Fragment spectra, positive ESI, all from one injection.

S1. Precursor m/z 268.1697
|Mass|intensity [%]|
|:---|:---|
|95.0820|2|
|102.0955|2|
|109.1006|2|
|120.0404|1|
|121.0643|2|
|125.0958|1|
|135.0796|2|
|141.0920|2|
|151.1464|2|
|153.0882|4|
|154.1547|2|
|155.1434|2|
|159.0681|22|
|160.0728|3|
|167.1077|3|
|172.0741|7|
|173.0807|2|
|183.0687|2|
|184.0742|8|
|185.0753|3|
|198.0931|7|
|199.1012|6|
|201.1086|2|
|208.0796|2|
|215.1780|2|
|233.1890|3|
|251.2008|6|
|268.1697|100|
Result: Small ions: 121.0643 C8H9O+, 109.1006 C8H13+. Eluted at 4.7 min.

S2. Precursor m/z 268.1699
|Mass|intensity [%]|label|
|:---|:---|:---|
|81.0732|1||
|95.0841|1||
|120.0424|1||
|130.0637|2||
|133.0005|1||
|133.0991|1||
|135.0797|1||
|158.0608|2|C10H8NO+ (C8H14 lost)|
|159.0683|32|C10H9NO+•|
|160.0704|4||
|161.0811|1||
|172.0758|4|C11H10NO+ (C7H12 lost)|
|177.0134|1||
|177.0944|1||
|183.0692|1||
|184.0755|8|C12H10NO+ (C6H12 lost)|
|186.0958|1||
|197.0884|2||
|198.0925|7||
|199.0994|8|C13H13NO+•|
|200.0687|1||
|200.1068|1|C13H14NO+ (C5H8 lost)|
|210.1634|1||
|215.1763|1||
|226.1256|3||
|251.2081|1||
|266.1549|1||
|268.1696|100|C18H22NO+ precursor|
Result: Ion C18H22NO+, likely [M+H]+ of C18H21NO; structure open. This scan alone may not settle the call. Confidence 0.71. Eluted at 4.8 min.

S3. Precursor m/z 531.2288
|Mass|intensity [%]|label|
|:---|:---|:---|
|89.0588|4||
|187.0864|4||
|237.0953|5||
|238.1011|4||
|239.1146|4||
|248.0997|4||
|250.1031|44|C17H13FN+|
|251.1070|16||
|252.1142|4||
|274.1020|4||
|276.1210|17||
|290.0916|4||
|292.1444|4||
|294.1300|6||
|306.1267|11|C23H16N+|
|336.1354|5||
|337.1438|4||
|354.1500|23|C21H21FNO3+ (C10H11NO2 lost)|
|355.1489|8||
|396.1961|100||
|397.1993|32||
|398.2055|5||
|422.1767|26|C25H25FNO4+ (C6H7NO lost)|
|423.1857|8|C28H24FN2O+ (C3H8O4 lost)|
|505.3202|4||
|528.3628|5||
|529.3553|6||
|531.2274|89|C31H32FN2O5+ precursor|
Result: Ion formula probably C31H32FN2O5+. Confidence 0.58. Eluted at 4.8 min.

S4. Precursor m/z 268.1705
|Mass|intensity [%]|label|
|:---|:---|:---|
|95.0472|1||
|102.9699|1||
|104.9674|1||
|119.0514|1||
|130.0592|1||
|145.0508|1||
|145.0764|1||
|158.0586|1||
|159.0675|32|C10H9NO+•|
|160.0708|4||
|167.0742|1||
|170.0543|1||
|172.0744|5||
|173.0824|2||
|182.0975|1||
|184.0742|5||
|185.0792|3||
|186.0921|1|C12H12NO+ (C6H10 lost)|
|198.0891|4||
|199.0979|7||
|200.1046|2||
|211.0948|2||
|212.0984|1||
|213.1096|1||
|247.0744|1||
|254.1087|1||
|266.1547|1||
|268.1703|100|C18H22NO+ precursor|
Result: Ion C18H22NO+, likely [M+H]+ of C18H21NO; structure open. This scan alone may not settle the call. Confidence 0.73. Eluted at 4.8 min.
Ranked candidates for C18H21NO [M+H]+: 3-methyl-2-[(5E)-octa-5,7-dienyl]-1H-quinolin-4-one, C=CC=CCCCCc1[nH]c2ccccc2c(=O)c1C (0.16) | CCCC(C)=C1CC1c1[nH]c2ccccc2c(=O)c1C (0.13) | CCCCC=C1CC1c1[nH]c2ccccc2c(=O)c1C (0.06) | 2-nona-3,6-dienyl-1H-quinolin-4-one, CCC=CCC=CCCc1cc(=O)c2ccccc2[nH]1 (0.04) | not listed (0.61)

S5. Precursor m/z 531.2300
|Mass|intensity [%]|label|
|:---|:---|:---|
|197.0893|3||
|211.0761|3||
|227.1059|3||
|238.1018|5|C16H13FN+|
|249.0951|4||
|250.1024|36|C17H13FN+|
|251.1071|5||
|252.1209|5||
|253.0887|6||
|276.1181|25|C19H15FN+|
|280.0788|3||
|292.1407|3||
|293.1670|3||
|306.1319|4||
|336.1399|10|C21H19FNO2+ (C10H13NO3 lost)|
|354.1502|21|C21H21FNO3+ (C10H11NO2 lost)|
|355.1497|10|C25H20FO+ (C6H12N2O4 lost)|
|362.1517|6||
|363.1594|3||
|379.7052|3||
|396.1988|100|C27H25FN2+•|
|397.2040|16||
|422.1749|21||
|423.1746|4||
|528.3831|4||
|529.2060|4||
|529.3295|4||
|531.2286|90|C31H32FN2O5+ precursor|
Result: Ion formula probably C31H32FN2O5+. Confidence 0.58. Eluted at 4.8 min.

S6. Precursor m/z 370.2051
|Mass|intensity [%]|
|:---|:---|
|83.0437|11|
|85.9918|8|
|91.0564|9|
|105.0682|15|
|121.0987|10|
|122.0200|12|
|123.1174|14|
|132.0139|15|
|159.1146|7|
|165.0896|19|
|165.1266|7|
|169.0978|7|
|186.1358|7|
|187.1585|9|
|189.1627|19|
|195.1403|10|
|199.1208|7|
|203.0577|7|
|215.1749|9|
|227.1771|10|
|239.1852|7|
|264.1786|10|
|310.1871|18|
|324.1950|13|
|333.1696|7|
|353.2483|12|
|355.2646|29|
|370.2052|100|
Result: The ion is C19H32NO4S+. This scan alone may not settle the call. Eluted at 4.8 min.

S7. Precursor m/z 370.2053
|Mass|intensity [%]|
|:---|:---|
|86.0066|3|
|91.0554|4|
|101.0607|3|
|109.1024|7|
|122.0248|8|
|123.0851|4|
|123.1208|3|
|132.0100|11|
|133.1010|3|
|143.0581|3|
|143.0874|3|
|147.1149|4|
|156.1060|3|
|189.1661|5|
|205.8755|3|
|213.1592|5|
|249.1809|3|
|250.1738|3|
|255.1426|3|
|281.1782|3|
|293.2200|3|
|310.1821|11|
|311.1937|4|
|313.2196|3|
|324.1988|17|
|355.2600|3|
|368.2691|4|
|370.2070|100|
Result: Neutral losses: CH2O2 to 324.1988. Small ions: 133.1010 C10H13+. Eluted at 4.8 min.

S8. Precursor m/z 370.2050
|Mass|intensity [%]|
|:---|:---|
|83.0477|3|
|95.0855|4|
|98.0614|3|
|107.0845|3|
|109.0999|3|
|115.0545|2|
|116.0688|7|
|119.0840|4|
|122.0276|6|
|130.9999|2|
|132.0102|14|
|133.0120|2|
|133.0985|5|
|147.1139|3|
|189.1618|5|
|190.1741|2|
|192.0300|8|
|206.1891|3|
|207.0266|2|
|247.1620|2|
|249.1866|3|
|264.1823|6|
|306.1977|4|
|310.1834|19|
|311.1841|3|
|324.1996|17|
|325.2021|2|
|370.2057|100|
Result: Ion formula probably C19H32NO4S+. Eluted at 4.8 min.

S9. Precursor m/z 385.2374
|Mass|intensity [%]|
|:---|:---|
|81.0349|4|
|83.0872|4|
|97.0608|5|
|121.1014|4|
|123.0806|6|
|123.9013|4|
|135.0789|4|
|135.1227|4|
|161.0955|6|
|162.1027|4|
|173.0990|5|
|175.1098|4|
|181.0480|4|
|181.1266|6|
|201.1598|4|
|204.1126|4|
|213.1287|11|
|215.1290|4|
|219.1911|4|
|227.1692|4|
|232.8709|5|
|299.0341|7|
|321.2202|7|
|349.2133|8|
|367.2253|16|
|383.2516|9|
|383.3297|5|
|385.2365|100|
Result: The ion is C24H33O4+. Eluted at 4.8 min.

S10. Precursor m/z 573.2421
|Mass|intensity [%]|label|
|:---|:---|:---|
|121.0374|7||
|168.0669|8|C5H11FNO4+|
|189.1079|10|C13H14F+|
|221.1357|9||
|234.0842|7||
|250.1086|9|C10H17FNO5+|
|257.1341|8|C17H18FO+|
|260.1530|10||
|281.0869|7||
|290.1284|8||
|292.0763|9||
|292.1515|11||
|293.1234|8||
|294.1280|9||
|301.1516|8|C14H23NO6+•|
|306.1295|11|C20H17FNO+|
|308.1451|53|C20H19FNO+|
|389.7358|8||
|402.1795|8|C21H26N2O6+•|
|421.1275|8||
|436.1913|26||
|438.2086|43||
|439.2145|16||
|453.6814|8||
|505.3337|10||
|531.1944|8||
|545.1125|11||
|573.2401|100|C33H34FN2O6+ precursor|
Result: Ion formula probably C33H34FN2O6+. This scan alone may not settle the call. Confidence 0.76. Eluted at 4.9 min.

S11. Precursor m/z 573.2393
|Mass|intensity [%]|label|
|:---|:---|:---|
|144.0805|4|C10H10N+|
|155.1003|4||
|163.0914|4|C11H12F+|
|181.0838|4||
|196.0864|4||
|245.0418|4||
|250.1030|11|C17H13FN+|
|260.1677|10|C16H21FN2+•|
|276.1187|9|C19H15FN+|
|290.1383|15|C16H20NO4+|
|292.1489|13|C20H19FN+|
|293.1555|4||
|302.1631|4||
|308.1438|15||
|316.1134|6|C21H15FNO+|
|402.1804|6||
|420.1976|7|C26H27FNO3+ (C7H7NO3 lost)|
|422.2161|4|C29H27FN2+•|
|425.1708|4||
|438.2082|29|C26H29FNO4+ (C7H5NO2 lost)|
|439.2070|7|C30H28FO2+ (C3H6N2O4 lost)|
|440.2170|4||
|464.1738|6||
|505.3343|8||
|546.6125|4||
|570.2923|9||
|570.3849|6||
|573.2402|100|C33H34FN2O6+ precursor|
Result: Ion formula probably C33H34FN2O6+. Class: Pyrroles. Confidence 0.80. Eluted at 4.9 min.

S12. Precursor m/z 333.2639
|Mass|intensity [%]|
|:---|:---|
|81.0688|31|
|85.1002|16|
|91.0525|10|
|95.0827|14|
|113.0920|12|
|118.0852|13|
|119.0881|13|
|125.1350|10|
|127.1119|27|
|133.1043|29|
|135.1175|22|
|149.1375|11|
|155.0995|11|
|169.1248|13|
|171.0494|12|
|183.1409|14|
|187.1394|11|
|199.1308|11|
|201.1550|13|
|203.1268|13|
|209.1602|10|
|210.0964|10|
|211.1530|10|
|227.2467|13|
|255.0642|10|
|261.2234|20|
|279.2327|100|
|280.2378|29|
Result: Ion formula probably C18H37O5+. Eluted at 4.9 min.

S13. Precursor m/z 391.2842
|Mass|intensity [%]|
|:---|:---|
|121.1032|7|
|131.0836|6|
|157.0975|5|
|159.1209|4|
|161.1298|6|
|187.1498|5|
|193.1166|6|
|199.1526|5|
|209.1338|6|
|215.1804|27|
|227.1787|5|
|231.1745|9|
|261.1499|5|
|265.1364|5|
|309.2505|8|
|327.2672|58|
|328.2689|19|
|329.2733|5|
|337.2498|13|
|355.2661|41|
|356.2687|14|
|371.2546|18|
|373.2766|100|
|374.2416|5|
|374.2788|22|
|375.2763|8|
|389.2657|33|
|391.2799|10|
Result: The ion is C24H39O4+. This scan alone may not settle the call. Eluted at 4.9 min.

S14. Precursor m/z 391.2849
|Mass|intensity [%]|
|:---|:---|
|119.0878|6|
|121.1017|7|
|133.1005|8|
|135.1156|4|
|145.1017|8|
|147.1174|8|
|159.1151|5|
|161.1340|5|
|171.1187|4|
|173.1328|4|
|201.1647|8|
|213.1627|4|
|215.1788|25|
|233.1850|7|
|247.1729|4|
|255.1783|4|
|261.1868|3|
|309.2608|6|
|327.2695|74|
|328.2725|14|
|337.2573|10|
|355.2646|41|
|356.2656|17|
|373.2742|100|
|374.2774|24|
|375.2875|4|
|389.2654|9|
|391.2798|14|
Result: [M+H]+ of C24H38O4; best candidate, uncertain: 12-Ketolithocholic acid, CC(CCC(=O)O)C1CCC2C3CCC4CC(O)CCC4(C)C3CC(=O)C12C. Eluted at 5.0 min.

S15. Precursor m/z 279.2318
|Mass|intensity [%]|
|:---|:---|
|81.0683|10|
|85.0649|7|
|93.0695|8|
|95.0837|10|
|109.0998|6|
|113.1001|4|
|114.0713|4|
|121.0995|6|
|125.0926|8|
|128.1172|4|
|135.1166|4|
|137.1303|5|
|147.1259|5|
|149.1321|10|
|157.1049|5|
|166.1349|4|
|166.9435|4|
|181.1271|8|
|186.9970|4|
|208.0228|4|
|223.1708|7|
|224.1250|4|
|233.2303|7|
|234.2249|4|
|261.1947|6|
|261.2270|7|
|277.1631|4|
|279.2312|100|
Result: Ion formula probably C18H31O2+. Possibly formed in the source. Eluted at 5.0 min.

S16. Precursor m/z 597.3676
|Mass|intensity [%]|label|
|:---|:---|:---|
|88.0424|3||
|102.0696|3||
|126.0964|5||
|168.1062|3||
|180.1014|100|C10H14NO2+|
|181.1047|14||
|196.0854|2||
|209.1522|2||
|210.1835|3||
|215.1798|4||
|237.0997|3||
|279.2274|6|C13H31N2O4+|
|293.2361|3||
|298.1385|3||
|303.1700|19|C17H23N2O3+|
|304.1762|4||
|305.1849|50|C17H25N2O3+|
|306.1931|8||
|309.2259|2||
|332.1928|3||
|338.2378|2||
|345.1752|2||
|369.1799|3||
|594.3766|3||
|595.1926|2||
|595.3074|7||
|595.3481|6||
|597.3640|15|C33H49N4O6+ precursor|
Result: [M+H]+ of C33H48N4O6; best candidate, uncertain: Stercobilinogen, CCC1C(=O)NC(Cc2[nH]c(Cc3[nH]c(CC4NC(=O)C(C)C4CC)c(C)c3CCC(=O)O)c(CCC(=O)O)c2C)C1C. Class: Tetrapyrroles and derivatives. Confidence 0.69. Eluted at 5.0 min.
Ranked candidates for C33H48N4O6 [M+H]+: Stercobilinogen, CCC1C(=O)NC(Cc2[nH]c(Cc3[nH]c(CC4NC(=O)C(C)C4CC)c(C)c3CCC(=O)O)c(CCC(=O)O)c2C)C1C (0.69) | not listed (0.31)

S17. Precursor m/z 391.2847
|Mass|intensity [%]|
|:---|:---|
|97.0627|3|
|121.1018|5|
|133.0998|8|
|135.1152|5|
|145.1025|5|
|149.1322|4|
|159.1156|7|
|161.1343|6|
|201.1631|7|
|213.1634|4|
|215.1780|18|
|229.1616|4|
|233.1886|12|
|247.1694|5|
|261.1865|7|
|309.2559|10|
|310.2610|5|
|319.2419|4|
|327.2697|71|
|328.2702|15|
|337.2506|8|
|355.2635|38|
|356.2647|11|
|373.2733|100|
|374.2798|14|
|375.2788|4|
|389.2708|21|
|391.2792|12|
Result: The ion is C24H39O4+. This scan alone may not settle the call. Eluted at 5.0 min.

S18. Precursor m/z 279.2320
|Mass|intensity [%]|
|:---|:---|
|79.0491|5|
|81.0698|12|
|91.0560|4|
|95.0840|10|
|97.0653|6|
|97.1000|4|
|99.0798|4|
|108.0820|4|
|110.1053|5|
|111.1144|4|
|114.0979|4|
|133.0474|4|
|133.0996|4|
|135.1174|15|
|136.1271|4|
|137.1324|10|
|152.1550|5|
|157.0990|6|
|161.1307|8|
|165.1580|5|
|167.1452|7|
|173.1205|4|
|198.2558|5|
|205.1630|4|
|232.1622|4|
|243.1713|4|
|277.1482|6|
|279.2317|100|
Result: The ion is C18H31O2+. Possibly formed in the source. Eluted at 5.0 min.

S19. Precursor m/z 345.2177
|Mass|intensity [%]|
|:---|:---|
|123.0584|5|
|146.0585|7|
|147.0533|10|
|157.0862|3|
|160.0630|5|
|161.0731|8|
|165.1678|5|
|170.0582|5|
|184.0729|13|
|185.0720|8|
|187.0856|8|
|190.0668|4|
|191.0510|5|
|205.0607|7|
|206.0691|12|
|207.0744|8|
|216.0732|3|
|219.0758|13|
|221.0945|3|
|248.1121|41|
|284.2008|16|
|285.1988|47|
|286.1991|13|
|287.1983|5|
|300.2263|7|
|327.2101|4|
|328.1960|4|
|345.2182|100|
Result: Ion formula probably C20H29N2O3+. This scan alone may not settle the call. Eluted at 5.0 min.

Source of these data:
Organism or sample type: Homo sapiens
Acquired on: maXis
Study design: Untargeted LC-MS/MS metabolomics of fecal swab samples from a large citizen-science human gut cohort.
Material: feces
Clinical group: unhealthy (not otherwise specified)
Extract: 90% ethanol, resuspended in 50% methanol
Study: AmericanGut3K dataset
